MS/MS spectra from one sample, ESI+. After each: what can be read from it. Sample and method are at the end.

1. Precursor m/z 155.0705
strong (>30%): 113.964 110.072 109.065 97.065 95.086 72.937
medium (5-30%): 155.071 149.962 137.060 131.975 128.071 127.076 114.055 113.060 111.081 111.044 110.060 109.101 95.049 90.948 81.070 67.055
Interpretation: Ion formula probably C8H11O3+. Elutes at 53 s.

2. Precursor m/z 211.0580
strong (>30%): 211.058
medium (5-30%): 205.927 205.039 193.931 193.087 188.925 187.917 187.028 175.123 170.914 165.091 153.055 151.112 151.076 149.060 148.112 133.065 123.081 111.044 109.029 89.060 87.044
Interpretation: Ion formula C8H12NaO5+; adduct and structure open. Another ion of the same compound would help confirm this. Elutes at 55 s.

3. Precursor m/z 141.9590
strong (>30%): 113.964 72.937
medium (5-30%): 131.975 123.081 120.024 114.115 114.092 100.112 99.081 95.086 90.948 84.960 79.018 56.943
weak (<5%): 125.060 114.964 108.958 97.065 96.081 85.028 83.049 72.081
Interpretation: Reads as inorganic or metal-containing ion. Elutes at 56 s.

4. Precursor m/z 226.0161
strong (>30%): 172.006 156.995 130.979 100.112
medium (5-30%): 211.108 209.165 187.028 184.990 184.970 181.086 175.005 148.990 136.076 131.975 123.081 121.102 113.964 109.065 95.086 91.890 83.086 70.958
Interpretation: Likely iron adduct ion: FeC8H12NO3+. Elutes at 57 s.

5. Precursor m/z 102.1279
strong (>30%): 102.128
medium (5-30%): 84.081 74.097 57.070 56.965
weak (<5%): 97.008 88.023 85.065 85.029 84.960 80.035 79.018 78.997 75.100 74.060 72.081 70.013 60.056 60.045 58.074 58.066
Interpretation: Tentatively Triethylamine, CCN(CC)CC (C6H15N, [M+H]+). Elutes at 57 s.

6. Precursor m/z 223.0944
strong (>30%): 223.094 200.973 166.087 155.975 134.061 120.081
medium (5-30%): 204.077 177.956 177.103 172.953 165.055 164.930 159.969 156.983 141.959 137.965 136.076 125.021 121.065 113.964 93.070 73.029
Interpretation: Small ions: 120.081 C8H10N+, 93.070 C7H9+, 73.029 C3H5O2+. Formula: undetermined. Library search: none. Elutes at 57 s.

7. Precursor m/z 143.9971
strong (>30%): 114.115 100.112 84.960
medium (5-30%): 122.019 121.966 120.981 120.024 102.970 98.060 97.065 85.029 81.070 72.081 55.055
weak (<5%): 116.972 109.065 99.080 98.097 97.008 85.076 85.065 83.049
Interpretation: Formula: undetermined. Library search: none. Elutes at 58 s.

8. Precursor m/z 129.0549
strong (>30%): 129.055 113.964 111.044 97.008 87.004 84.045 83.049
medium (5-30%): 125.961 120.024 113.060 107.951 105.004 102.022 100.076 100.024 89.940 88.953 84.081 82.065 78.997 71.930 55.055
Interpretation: Precursor loses H2O to 111.044, CH2O2 to 83.049, C2H2O3 to 55.055. Small ions: 113.060 C6H9O2+, 111.044 C6H7O2+, 84.045 C4H6NO+, 83.049 C5H7O+, 55.055 C4H7+. Formula: undetermined. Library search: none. Elutes at 59 s.

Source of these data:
Organism or sample type: Mus musculus
Instrument: Q Exactive
This injection: treatment: mono-colonized with Collinsella aerofaciens; material: feces
Data set: Mono-Colonized GF Reporter Mice
